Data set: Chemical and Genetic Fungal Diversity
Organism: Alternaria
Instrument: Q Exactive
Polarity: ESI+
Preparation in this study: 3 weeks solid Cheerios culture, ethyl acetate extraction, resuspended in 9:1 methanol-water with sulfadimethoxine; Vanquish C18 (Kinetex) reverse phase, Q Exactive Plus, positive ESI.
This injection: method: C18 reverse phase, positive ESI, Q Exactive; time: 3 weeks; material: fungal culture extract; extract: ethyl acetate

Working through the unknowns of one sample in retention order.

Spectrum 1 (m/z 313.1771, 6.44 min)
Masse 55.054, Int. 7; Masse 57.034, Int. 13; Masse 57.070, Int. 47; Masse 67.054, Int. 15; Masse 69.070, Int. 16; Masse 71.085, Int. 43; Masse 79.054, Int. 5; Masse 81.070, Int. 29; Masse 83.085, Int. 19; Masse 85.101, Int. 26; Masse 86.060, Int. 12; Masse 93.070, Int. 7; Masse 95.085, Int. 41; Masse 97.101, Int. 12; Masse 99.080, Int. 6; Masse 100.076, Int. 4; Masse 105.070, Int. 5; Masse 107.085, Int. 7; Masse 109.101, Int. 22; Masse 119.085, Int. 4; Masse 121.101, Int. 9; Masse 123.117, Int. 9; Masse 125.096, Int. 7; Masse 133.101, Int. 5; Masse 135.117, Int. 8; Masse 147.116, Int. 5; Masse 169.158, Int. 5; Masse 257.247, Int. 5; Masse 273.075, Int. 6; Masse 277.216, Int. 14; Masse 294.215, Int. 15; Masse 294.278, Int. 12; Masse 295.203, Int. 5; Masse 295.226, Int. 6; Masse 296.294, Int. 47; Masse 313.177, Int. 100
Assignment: Tentative composition C18H26NaO3+. This scan alone may not settle the call. Confidence 0.72.
Peak assignments: 313.177 = C18H26NaO3+ precursor; 169.158 = C11H21O+; 135.117 = C10H15+; 125.096 = C8H13O+; 123.117 = C9H15+; 119.085 = C9H11+; 109.101 = C8H13+; 107.085 = C8H11+; 105.070 = C8H9+; 99.080 = C6H11O+; 97.101 = C7H13+; 95.085 = C7H11+; 93.070 = C7H9+; 85.101 = C6H13+; 83.085 = C6H11+; 81.070 = C6H9+; 79.054 = C6H7+; 71.085 = C5H11+; 69.070 = C5H9+; 67.054 = C5H7+; 57.070 = C4H9+; 57.034 = C3H5O+; 55.054 = C4H7+

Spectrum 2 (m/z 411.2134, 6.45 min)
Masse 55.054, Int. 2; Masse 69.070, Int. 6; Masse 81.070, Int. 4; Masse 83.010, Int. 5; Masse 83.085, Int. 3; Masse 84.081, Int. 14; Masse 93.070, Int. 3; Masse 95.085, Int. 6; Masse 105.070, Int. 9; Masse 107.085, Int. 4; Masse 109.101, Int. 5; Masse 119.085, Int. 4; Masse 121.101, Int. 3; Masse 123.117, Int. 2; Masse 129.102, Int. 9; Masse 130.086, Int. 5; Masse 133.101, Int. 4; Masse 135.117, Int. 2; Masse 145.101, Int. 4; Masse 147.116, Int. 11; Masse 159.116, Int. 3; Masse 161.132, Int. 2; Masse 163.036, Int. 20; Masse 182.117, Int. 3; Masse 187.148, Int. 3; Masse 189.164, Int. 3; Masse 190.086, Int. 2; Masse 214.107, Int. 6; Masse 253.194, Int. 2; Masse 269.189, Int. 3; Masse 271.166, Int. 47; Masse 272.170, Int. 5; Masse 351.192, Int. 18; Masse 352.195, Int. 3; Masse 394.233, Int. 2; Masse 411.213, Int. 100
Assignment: Losses from the precursor: C2H4O2 to 351.192. Small ions: 159.116 C12H15+, 145.101 C11H13+, 135.117 C10H15+, 130.086 C6H12NO2+, 129.102 C6H13N2O+, 119.085 C9H11+, 109.101 C8H13+, 107.085 C8H11+, 105.070 C8H9+, 95.085 C7H11+, 93.070 C7H9+, 84.081 C5H10N+, 83.085 C6H11+, 81.070 C6H9+, 69.070 C5H9+. Possible markers: 84.081 (lysine or pipecolate immonium).

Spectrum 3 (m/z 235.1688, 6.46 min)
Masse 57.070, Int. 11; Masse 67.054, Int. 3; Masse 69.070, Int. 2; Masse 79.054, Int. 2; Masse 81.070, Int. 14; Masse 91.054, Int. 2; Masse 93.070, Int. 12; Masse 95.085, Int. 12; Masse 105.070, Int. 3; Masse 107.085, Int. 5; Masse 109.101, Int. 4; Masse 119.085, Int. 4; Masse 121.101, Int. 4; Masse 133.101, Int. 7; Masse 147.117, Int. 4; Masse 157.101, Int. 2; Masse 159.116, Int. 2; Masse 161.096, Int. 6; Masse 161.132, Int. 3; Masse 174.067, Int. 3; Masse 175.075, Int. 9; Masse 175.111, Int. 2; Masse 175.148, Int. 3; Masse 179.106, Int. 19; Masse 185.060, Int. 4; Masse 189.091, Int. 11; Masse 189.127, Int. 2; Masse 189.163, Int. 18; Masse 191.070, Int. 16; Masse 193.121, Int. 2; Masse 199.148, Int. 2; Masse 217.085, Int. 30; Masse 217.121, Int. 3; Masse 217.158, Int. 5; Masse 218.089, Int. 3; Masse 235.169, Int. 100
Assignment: C15H23O2+; most likely C15H22O2 as [M+H]+. No structure assigned. Confidence 0.92.
Structure candidates for C15H22O2 [M+H]+, most likely first: 3,5-Ditert-butyl-4-hydroxybenzaldehyde, CC(C)(C)c1cc(C=O)cc(C(C)(C)C)c1O: 0.37; 3,5-Di-tert-butylsalicylaldehyde, CC(C)(C)c1cc(C=O)c(O)c(C(C)(C)C)c1: 0.19; 3,5-Di-tert-butylbenzoic acid, CC(C)(C)c1cc(C(=O)O)cc(C(C)(C)C)c1: 0.04; none of these: 0.40
Peak assignments: 235.169 = C15H23O2+ precursor; 217.158 = C15H21O+; 199.148 = C15H19+; 193.121 = C12H17O2+; 189.163 = C14H21+; 189.127 = C13H17O+; 179.106 = C11H15O2+; 175.148 = C13H19+; 175.111 = C12H15O+; 161.132 = C12H17+; 161.096 = C11H13O+; 159.116 = C12H15+; 157.101 = C12H13+; 119.085 = C9H11+; 109.101 = C8H13+; 107.085 = C8H11+; 105.070 = C8H9+; 95.085 = C7H11+; 93.070 = C7H9+; 91.054 = C7H7+; 81.070 = C6H9+; 79.054 = C6H7+; 69.070 = C5H9+; 67.054 = C5H7+; 57.070 = C4H9+

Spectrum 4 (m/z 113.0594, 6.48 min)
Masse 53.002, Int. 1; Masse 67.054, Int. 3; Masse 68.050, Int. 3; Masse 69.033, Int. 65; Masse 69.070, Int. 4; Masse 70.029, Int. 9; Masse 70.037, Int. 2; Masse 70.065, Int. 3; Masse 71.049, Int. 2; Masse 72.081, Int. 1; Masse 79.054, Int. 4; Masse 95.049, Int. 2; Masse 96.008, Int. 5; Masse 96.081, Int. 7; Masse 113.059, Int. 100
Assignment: Tentatively (Hydroxyethyl)methacrylate, C=C(C)C(=O)OCCO (C6H10O3, [M+H-H2O]+). Confidence 0.67.
Structure candidates for C6H10O3 [M+H-H2O]+, most likely first: (Hydroxyethyl)methacrylate, C=C(C)C(=O)OCCO: 0.67; none of these: 0.33
Peak assignments: 113.059 = C6H9O2+ precursor; 69.070 = C5H9+; 69.033 = C4H5O+

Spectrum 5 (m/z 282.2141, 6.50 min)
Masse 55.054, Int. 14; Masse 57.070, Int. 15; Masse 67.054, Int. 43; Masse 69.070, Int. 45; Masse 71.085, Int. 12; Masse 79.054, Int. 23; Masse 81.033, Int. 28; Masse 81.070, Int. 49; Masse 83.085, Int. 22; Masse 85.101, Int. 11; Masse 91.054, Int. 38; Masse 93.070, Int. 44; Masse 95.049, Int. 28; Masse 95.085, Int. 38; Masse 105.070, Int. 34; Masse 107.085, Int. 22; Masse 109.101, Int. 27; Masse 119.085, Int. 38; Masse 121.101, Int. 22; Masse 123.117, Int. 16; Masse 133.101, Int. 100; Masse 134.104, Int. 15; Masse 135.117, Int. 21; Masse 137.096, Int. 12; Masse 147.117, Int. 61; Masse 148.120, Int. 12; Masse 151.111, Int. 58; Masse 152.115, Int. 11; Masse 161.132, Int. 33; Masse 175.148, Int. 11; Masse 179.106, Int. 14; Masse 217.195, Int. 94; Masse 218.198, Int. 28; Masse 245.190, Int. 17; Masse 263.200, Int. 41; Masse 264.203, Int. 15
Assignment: Tentative composition C17H29O3+. What was isolated is the M+1 isotope of that ion. Confidence 0.62.

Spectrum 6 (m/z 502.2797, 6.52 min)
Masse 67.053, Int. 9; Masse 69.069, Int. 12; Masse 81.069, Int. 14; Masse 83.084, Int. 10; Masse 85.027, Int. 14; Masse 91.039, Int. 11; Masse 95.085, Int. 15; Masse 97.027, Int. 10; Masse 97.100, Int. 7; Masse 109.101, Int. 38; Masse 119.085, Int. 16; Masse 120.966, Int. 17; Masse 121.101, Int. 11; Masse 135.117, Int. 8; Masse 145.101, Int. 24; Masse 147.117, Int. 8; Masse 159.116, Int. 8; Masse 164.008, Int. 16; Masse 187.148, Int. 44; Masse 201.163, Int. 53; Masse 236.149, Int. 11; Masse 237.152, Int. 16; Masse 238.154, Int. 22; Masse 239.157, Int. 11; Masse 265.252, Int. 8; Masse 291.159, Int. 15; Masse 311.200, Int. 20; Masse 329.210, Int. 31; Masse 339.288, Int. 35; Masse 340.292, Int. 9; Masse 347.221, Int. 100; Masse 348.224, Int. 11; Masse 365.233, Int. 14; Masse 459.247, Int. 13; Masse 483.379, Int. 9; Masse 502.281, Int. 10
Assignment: Small ions: 159.116 C12H15+, 145.101 C11H13+, 135.117 C10H15+, 119.085 C9H11+, 109.101 C8H13+, 95.085 C7H11+, 91.039 C3H7O3+.

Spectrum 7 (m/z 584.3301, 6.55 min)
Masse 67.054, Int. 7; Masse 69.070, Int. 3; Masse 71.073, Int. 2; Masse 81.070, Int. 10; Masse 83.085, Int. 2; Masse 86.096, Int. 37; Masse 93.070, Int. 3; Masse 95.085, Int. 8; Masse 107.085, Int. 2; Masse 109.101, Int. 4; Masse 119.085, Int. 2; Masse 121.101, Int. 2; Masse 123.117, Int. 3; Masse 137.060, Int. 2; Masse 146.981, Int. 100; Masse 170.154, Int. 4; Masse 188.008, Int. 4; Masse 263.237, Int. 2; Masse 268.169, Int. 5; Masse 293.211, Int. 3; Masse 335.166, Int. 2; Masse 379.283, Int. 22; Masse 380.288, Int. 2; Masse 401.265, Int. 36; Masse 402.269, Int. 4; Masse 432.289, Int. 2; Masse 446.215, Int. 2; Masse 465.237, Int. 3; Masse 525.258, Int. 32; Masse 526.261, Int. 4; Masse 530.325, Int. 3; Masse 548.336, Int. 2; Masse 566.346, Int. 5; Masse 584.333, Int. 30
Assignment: C28H52NNaO8P+; most likely C28H52NO8P as [M+Na]+. No structure assigned. Likely class: Glycerophospholipids. Confidence 0.91.
Peak assignments: 584.333 = C28H52NNaO8P+ precursor; 525.258 = C25H43NaO8P+; 379.283 = C23H39O4+; 268.169 = C18H22NO+; 170.154 = C10H20NO+; 146.981 = C2H5NaO4P+; 95.085 = C7H11+; 86.096 = C5H12N+; 81.070 = C6H9+; 67.054 = C5H7+

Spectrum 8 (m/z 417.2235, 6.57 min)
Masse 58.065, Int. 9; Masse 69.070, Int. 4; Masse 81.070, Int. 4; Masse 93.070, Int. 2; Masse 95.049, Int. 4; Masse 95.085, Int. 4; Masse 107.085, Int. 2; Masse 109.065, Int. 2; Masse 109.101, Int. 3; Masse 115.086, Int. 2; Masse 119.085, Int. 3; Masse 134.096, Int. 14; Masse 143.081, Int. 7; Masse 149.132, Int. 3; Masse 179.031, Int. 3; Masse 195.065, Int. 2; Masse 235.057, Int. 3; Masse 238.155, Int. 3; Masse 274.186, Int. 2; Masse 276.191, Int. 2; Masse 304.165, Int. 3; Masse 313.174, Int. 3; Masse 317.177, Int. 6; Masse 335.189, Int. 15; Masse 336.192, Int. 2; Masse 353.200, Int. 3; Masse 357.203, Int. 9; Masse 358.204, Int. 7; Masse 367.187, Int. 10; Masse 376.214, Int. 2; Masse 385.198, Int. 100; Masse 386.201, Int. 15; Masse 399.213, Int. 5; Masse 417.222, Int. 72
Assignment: C22H34NaO6+; most likely C22H34O6 as [M+Na]+. No structure assigned. Confidence 0.82.
Peak assignments: 417.222 = C22H34NaO6+ precursor; 399.213 = C22H32NaO5+; 385.198 = C21H30NaO5+; 357.203 = C20H30NaO4+

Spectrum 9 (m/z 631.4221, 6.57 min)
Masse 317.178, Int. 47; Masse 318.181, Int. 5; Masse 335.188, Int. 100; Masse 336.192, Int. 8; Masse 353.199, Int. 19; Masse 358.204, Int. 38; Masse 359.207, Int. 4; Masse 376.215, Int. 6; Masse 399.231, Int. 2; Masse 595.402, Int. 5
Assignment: Tentative composition C33H60NO10+. What was isolated is the M+1 isotope of that ion. Confidence 0.52.

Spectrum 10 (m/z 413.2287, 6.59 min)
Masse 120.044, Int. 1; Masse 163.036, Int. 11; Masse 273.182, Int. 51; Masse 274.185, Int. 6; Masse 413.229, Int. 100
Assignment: [M+Na]+ of C23H34O5; a weak lead is Tricycloalternarene D, CC(=O)COC(C)CCCC(C)C1=CCC2(C)OC3=C(CC12)C(=O)C(O)CC3 or something close to it. Confidence 0.51.
Structure candidates for C23H34O5 [M+Na]+, most likely first: Tricycloalternarene D, CC(=O)COC(C)CCCC(C)C1=CCC2(C)OC3=C(CC12)C(=O)C(O)CC3: 0.42; CC(=O)OCC(C)CCCC(C)C1=CCC2(C)OC3=C(CC12)C(=O)C(O)CC3: 0.10; none of these: 0.48
Peak assignments: 413.229 = C23H34NaO5+ precursor; 273.182 = C16H26NaO2+; 163.036 = C7H8NaO3+

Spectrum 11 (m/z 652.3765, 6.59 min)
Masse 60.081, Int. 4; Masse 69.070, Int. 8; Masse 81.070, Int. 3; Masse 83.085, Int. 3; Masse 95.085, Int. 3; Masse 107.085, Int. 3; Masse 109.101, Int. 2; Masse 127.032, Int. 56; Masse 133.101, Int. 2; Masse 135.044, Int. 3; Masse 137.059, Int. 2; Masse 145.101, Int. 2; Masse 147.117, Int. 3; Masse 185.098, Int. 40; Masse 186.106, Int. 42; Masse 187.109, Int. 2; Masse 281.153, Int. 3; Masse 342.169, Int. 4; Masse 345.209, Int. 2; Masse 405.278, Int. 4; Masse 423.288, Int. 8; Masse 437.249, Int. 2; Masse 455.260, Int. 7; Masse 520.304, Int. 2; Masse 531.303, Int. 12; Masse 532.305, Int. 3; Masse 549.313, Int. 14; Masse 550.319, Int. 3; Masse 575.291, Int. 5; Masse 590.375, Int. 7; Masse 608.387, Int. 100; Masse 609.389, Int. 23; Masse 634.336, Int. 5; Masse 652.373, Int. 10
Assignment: Losses from the precursor: CO2 to 608.387. Small ions: 69.070 C5H9+.

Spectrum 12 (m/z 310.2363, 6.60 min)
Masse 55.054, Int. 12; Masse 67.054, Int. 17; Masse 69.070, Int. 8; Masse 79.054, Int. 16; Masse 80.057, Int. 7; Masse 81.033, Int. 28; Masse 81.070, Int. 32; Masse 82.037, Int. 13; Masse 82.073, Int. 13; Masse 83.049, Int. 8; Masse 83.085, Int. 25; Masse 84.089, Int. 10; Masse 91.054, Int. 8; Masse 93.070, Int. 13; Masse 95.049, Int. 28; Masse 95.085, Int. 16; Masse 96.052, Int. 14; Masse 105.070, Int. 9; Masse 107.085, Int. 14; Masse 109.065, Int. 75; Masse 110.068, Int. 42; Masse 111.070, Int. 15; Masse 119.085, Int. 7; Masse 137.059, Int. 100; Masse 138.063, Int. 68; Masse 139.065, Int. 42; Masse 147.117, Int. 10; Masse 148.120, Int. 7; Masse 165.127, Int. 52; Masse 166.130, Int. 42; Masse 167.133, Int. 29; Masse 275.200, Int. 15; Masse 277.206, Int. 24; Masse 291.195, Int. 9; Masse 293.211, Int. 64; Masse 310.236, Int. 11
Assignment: C18H32NO3+; most likely C18H28O3 as [M+NH4]+. No structure assigned. Confidence 0.88.
Peak assignments: 310.236 = C18H32NO3+ precursor; 293.211 = C18H29O3+; 275.200 = C18H27O2+; 165.127 = C11H17O+; 137.059 = C8H9O2+; 119.085 = C9H11+; 109.065 = C7H9O+; 107.085 = C8H11+; 105.070 = C8H9+; 95.085 = C7H11+; 95.049 = C6H7O+; 93.070 = C7H9+; 91.054 = C7H7+; 83.085 = C6H11+; 83.049 = C5H7O+; 81.070 = C6H9+; 81.033 = C5H5O+; 79.054 = C6H7+; 69.070 = C5H9+; 67.054 = C5H7+; 55.054 = C4H7+

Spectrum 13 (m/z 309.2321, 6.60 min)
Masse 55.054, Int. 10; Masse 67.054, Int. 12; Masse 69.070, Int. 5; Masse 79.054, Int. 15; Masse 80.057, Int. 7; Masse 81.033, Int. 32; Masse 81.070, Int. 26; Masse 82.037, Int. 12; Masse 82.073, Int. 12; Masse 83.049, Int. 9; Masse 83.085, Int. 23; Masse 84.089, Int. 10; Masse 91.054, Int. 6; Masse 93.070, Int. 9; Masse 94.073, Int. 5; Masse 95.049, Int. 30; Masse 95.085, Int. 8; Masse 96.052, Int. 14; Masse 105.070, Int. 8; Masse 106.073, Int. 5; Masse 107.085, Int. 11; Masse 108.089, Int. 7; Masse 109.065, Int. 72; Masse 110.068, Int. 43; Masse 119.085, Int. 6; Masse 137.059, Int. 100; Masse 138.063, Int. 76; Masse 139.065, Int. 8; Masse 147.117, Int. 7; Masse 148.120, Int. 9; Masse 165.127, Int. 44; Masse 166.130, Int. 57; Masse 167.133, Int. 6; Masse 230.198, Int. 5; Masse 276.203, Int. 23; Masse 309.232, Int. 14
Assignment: Small ions: 119.085 C9H11+, 109.065 C7H9O+, 107.085 C8H11+, 105.070 C8H9+, 95.085 C7H11+, 95.049 C6H7O+, 93.070 C7H9+, 91.054 C7H7+, 83.085 C6H11+, 83.049 C5H7O+, 81.070 C6H9+, 81.033 C5H5O+, 79.054 C6H7+, 67.054 C5H7+, 55.054 C4H7+.

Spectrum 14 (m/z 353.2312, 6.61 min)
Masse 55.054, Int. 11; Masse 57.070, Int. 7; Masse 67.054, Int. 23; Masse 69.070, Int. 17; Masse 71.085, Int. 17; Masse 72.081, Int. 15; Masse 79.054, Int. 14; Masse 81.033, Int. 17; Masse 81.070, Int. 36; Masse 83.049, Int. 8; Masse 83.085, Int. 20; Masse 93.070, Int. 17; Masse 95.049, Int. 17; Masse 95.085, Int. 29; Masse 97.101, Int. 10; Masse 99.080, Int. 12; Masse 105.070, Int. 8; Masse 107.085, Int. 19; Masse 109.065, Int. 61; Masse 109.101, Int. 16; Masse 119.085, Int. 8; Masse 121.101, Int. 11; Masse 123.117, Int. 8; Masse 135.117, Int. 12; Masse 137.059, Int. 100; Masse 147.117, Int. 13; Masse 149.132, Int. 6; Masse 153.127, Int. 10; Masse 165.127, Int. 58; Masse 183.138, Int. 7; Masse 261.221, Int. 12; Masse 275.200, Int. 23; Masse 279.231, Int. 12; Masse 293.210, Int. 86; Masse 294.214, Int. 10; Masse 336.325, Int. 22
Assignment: C20H33O5+; most likely C20H32O5 as [M+H]+. No structure assigned. Confidence 0.82.
Peak assignments: 293.210 = C18H29O3+; 279.231 = C18H31O2+; 275.200 = C18H27O2+; 261.221 = C18H29O+; 183.138 = C11H19O2+; 165.127 = C11H17O+; 153.127 = C10H17O+; 149.132 = C11H17+; 137.059 = C8H9O2+; 135.117 = C10H15+; 123.117 = C9H15+; 119.085 = C9H11+; 109.101 = C8H13+; 109.065 = C7H9O+; 107.085 = C8H11+; 105.070 = C8H9+; 99.080 = C6H11O+; 97.101 = C7H13+; 95.085 = C7H11+; 95.049 = C6H7O+; 93.070 = C7H9+; 83.085 = C6H11+; 83.049 = C5H7O+; 81.070 = C6H9+; 81.033 = C5H5O+; 79.054 = C6H7+; 71.085 = C5H11+; 69.070 = C5H9+; 67.054 = C5H7+; 57.070 = C4H9+; 55.054 = C4H7+

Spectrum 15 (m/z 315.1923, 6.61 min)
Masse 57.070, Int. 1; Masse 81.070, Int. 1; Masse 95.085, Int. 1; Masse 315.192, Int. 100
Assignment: C18H28NaO3+; most likely C18H28O3 as [M+Na]+. No structure assigned. This scan alone may not settle the call. Confidence 0.75.
Peak assignments: 315.192 = C18H28NaO3+ precursor; 95.085 = C7H11+; 81.070 = C6H9+; 57.070 = C4H9+
